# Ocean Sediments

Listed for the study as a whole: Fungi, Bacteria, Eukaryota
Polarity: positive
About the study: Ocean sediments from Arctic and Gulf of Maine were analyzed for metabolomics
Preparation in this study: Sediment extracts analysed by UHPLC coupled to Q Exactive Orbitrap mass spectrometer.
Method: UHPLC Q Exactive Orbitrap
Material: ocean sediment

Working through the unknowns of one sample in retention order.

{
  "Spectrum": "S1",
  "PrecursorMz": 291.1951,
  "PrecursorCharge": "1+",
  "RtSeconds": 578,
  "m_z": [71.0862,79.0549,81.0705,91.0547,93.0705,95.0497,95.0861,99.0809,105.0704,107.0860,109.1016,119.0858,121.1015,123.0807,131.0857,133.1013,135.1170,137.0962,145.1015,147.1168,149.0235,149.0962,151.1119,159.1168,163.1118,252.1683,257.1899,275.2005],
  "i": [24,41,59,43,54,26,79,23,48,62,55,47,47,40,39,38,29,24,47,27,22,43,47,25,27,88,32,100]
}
Small ions: 163.1118 C11H15O+, 159.1168 C12H15+, 151.1119 C10H15O+, 149.0962 C10H13O+, 147.1168 C11H15+, 145.1015 C11H13+, 137.0962 C9H13O+, 135.1170 C10H15+, 133.1013 C10H13+, 131.0857 C10H11+, 123.0807 C8H11O+, 121.1015 C9H13+, 119.0858 C9H11+, 109.1016 C8H13+, 107.0860 C8H11+, 105.0704 C8H9+, 99.0809 C6H11O+, 95.0861 C7H11+, 95.0497 C6H7O+, 93.0705 C7H9+, 91.0547 C7H7+, 81.0705 C6H9+, 79.0549 C6H7+. Possible markers: 91.0547 (benzyl or tropylium).

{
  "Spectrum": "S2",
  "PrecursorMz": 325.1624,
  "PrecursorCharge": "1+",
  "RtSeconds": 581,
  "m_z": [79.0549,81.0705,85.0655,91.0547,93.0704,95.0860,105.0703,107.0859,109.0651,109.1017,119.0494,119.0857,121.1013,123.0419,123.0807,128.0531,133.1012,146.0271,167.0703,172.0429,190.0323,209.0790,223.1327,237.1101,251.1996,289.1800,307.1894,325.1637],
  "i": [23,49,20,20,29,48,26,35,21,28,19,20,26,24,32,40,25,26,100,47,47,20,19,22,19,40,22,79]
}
Tentative composition C15H26NaO6+. This spectrum alone may not be enough to confirm it. (p = 0.67).
Peak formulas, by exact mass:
- 79.0549 = C6H7+
- 81.0705 = C6H9+
- 85.0655 = C5H9O+
- 91.0547 = C7H7+
- 93.0704 = C7H9+
- 95.0860 = C7H11+
- 105.0703 = C8H9+
- 107.0859 = C8H11+
- 109.0651 = C7H9O+
- 109.1017 = C8H13+
- 119.0494 = C8H7O+
- 119.0857 = C9H11+
- 121.1013 = C9H13+
- 123.0419 = C5H8NaO2+
- 123.0807 = C8H11O+
- 133.1012 = C10H13+
- 167.0703 = C9H11O3+
- 209.0790 = C9H14NaO4+
- 223.1327 = C13H19O3+
- 237.1101 = C11H18NaO4+ (loss of C4H8O2)
- 325.1637 = C15H26NaO6+ precursor

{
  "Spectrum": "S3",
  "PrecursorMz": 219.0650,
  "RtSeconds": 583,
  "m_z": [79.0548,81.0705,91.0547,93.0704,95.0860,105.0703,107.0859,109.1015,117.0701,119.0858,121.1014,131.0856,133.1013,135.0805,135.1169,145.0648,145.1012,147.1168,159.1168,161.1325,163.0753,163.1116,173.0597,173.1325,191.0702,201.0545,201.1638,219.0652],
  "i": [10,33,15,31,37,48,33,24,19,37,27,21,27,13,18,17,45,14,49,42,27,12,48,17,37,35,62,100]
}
Ion formula C12H11O4+; adduct and structure open.

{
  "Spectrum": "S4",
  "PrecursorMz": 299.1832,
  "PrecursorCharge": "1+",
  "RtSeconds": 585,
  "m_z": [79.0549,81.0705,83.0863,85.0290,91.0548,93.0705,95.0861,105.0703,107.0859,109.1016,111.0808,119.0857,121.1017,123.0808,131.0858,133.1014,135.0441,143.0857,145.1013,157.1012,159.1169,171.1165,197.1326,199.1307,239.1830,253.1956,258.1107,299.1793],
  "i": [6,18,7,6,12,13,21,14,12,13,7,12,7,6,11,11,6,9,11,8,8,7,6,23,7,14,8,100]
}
Small ions: 159.1169 C12H15+, 157.1012 C12H13+, 145.1013 C11H13+, 143.0857 C11H11+, 133.1014 C10H13+, 131.0858 C10H11+, 121.1017 C9H13+, 119.0857 C9H11+, 109.1016 C8H13+, 107.0859 C8H11+, 105.0703 C8H9+, 95.0861 C7H11+, 93.0705 C7H9+, 91.0548 C7H7+, 85.0290 C4H5O2+, 81.0705 C6H9+, 79.0549 C6H7+. Possible markers: 91.0548 (benzyl or tropylium).

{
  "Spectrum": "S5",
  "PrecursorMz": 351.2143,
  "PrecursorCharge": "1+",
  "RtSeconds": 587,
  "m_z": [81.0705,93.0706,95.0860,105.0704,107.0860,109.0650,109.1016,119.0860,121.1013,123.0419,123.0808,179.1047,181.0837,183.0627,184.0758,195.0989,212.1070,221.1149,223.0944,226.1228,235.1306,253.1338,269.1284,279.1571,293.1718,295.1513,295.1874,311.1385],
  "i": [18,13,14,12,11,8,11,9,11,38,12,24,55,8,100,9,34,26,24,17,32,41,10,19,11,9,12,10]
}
Small ions: 123.0808 C8H11O+, 121.1013 C9H13+, 119.0860 C9H11+, 109.1016 C8H13+, 109.0650 C7H9O+, 107.0860 C8H11+, 105.0704 C8H9+, 95.0860 C7H11+, 93.0706 C7H9+, 81.0705 C6H9+.

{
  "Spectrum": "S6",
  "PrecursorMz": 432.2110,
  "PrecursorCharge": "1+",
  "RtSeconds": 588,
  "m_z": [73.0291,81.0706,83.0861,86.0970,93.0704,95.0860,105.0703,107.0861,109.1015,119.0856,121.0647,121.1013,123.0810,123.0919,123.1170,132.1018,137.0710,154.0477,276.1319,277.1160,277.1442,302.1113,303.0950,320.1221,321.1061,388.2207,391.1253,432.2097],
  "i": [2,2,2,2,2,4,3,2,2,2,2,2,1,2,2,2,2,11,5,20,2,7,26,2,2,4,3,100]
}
Ion C20H31N3NaO6+, likely [M+Na]+ of C20H31N3O6; structure open. (p = 0.79).
Peak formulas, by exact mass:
- 73.0291 = C3H5O2+
- 81.0706 = C6H9+
- 83.0861 = C6H11+
- 86.0970 = C5H12N+
- 93.0704 = C7H9+
- 95.0860 = C7H11+
- 105.0703 = C8H9+
- 107.0861 = C8H11+
- 109.1015 = C8H13+
- 119.0856 = C9H11+
- 121.0647 = C8H9O+
- 121.1013 = C9H13+
- 123.0810 = C8H11O+
- 123.0919 = C7H11N2+
- 123.1170 = C9H15+
- 132.1018 = C6H14NO2+
- 137.0710 = C7H9N2O+
- 154.0477 = C5H9NNaO3+
- 276.1319 = C12H19N3NaO3+
- 277.1160 = C12H18N2NaO4+
- 277.1442 = C16H21O4+
- 302.1113 = C13H17N3NaO4+
- 303.0950 = C13H16N2NaO5+
- 320.1221 = C13H19N3NaO5+
- 321.1061 = C13H18N2NaO6+
- 388.2207 = C19H31N3NaO4+ (loss of CO2)
- 432.2097 = C20H31N3NaO6+ precursor

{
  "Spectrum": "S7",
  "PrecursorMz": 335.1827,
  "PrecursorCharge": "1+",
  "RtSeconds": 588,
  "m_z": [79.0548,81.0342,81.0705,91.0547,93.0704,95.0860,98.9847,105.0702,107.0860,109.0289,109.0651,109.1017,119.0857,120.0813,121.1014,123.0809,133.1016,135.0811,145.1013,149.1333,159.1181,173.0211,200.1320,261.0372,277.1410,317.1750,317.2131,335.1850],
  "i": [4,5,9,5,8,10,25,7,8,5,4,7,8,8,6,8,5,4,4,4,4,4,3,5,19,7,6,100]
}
Small ions: 145.1013 C11H13+, 135.0811 C9H11O+, 133.1016 C10H13+, 123.0809 C8H11O+, 121.1014 C9H13+, 120.0813 C8H10N+, 119.0857 C9H11+, 109.1017 C8H13+, 109.0651 C7H9O+, 109.0289 C6H5O2+, 107.0860 C8H11+, 105.0702 C8H9+, 95.0860 C7H11+, 93.0704 C7H9+, 91.0547 C7H7+, 81.0705 C6H9+, 79.0548 C6H7+. Possible markers: 120.0813 (phenylalanine immonium), 91.0547 (benzyl or tropylium).

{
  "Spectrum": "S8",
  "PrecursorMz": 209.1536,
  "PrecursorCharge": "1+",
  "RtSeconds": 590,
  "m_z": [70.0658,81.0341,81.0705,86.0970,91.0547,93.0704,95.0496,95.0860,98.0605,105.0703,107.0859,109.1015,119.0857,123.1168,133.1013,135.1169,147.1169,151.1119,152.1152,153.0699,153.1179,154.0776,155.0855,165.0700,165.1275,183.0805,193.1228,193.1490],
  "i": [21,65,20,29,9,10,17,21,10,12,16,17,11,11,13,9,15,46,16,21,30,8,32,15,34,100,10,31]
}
Small ions: 165.1275 C11H17O+, 151.1119 C10H15O+, 147.1169 C11H15+, 135.1169 C10H15+, 133.1013 C10H13+, 123.1168 C9H15+, 119.0857 C9H11+, 109.1015 C8H13+, 107.0859 C8H11+, 105.0703 C8H9+, 95.0860 C7H11+, 95.0496 C6H7O+, 93.0704 C7H9+, 91.0547 C7H7+, 86.0970 C5H12N+, 81.0705 C6H9+, 81.0341 C5H5O+. Possible markers: 86.0970 (leucine or isoleucine immonium).

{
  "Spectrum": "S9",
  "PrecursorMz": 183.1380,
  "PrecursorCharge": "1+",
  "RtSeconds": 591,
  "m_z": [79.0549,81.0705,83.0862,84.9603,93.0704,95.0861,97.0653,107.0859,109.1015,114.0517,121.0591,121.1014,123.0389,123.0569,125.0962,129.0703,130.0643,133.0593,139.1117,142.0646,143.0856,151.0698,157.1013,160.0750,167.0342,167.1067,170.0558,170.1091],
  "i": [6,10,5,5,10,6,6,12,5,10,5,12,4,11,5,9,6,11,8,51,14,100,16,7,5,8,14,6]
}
Ion C11H19O2+, likely [M+H]+ of C11H18O2; structure open. Much of the strong signal is not assigned to this ion.

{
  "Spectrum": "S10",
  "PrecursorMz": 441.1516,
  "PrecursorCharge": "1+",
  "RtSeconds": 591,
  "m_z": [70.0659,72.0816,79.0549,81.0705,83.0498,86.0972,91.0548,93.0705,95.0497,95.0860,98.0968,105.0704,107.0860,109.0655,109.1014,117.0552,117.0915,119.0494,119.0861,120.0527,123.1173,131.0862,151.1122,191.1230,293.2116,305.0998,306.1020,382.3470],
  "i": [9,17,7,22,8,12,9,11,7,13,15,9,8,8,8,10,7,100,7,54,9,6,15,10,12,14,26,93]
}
Small ions: 151.1122 C10H15O+, 131.0862 C10H11+, 123.1173 C9H15+, 119.0861 C9H11+, 117.0915 C6H13O2+, 117.0552 C5H9O3+, 109.1014 C8H13+, 109.0655 C7H9O+, 107.0860 C8H11+, 105.0704 C8H9+, 98.0968 C6H12N+, 95.0860 C7H11+, 95.0497 C6H7O+, 93.0705 C7H9+, 91.0548 C7H7+, 83.0498 C5H7O+, 81.0705 C6H9+.

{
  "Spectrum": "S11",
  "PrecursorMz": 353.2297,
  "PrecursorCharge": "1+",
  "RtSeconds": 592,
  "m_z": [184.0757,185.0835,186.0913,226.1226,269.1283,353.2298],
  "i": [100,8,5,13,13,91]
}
No annotation.

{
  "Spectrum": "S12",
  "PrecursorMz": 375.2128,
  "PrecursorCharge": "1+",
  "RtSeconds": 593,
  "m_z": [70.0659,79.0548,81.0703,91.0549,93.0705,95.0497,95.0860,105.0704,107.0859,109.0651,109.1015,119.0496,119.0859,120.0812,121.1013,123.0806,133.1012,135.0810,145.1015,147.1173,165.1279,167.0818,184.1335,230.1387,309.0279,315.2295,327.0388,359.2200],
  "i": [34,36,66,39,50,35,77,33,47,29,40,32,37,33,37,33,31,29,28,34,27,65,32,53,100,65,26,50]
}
Small ions: 167.0818 C8H11N2O2+, 165.1279 C11H17O+, 147.1173 C11H15+, 145.1015 C11H13+, 135.0810 C9H11O+, 133.1012 C10H13+, 123.0806 C8H11O+, 121.1013 C9H13+, 120.0812 C8H10N+, 119.0859 C9H11+, 109.1015 C8H13+, 109.0651 C7H9O+, 107.0859 C8H11+, 105.0704 C8H9+, 95.0860 C7H11+, 95.0497 C6H7O+, 93.0705 C7H9+, 91.0549 C7H7+, 81.0703 C6H9+, 79.0548 C6H7+. Possible markers: 120.0812 (phenylalanine immonium), 91.0549 (benzyl or tropylium).

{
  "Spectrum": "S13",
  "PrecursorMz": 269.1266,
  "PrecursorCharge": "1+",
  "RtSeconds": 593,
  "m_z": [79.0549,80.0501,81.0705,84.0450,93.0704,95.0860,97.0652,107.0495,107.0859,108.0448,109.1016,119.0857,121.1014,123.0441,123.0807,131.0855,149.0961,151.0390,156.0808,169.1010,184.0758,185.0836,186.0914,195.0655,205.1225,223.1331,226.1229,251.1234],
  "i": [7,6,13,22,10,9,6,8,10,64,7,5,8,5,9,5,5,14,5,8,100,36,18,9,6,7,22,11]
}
Probably not a sample metabolite as such: calcium adduct ion, CaC10H24NO3Na+. (p = 0.53)

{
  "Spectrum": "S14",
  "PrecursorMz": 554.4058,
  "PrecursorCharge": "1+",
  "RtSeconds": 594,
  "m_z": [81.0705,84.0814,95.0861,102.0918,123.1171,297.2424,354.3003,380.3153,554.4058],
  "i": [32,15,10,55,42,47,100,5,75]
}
Ranked ion formulas (unconfirmed): C31H56NO7+, score 0.72. Under C31H56NO7+: fragments: 354.3003 C21H40NO3+, 297.2424 C18H33O3+, 123.1171 C9H15+, 102.0918 C5H12NO+, 95.0861 C7H11+, 84.0814 C5H10N+, 81.0705 C6H9+.

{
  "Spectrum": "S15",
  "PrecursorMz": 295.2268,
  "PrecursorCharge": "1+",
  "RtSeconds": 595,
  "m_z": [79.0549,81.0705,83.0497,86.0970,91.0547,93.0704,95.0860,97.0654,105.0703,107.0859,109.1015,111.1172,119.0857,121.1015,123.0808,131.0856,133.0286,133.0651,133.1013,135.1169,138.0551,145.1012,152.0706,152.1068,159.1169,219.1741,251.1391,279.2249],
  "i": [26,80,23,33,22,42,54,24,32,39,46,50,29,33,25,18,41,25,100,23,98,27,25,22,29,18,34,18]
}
Small ions: 135.1169 C10H15+, 133.1013 C10H13+, 123.0808 C8H11O+, 121.1015 C9H13+, 119.0857 C9H11+, 111.1172 C8H15+, 109.1015 C8H13+, 107.0859 C8H11+, 105.0703 C8H9+, 97.0654 C6H9O+, 95.0860 C7H11+, 93.0704 C7H9+, 91.0547 C7H7+, 86.0970 C5H12N+, 83.0497 C5H7O+, 81.0705 C6H9+, 79.0549 C6H7+. Possible markers: 91.0547 (benzyl or tropylium), 86.0970 (leucine or isoleucine immonium).
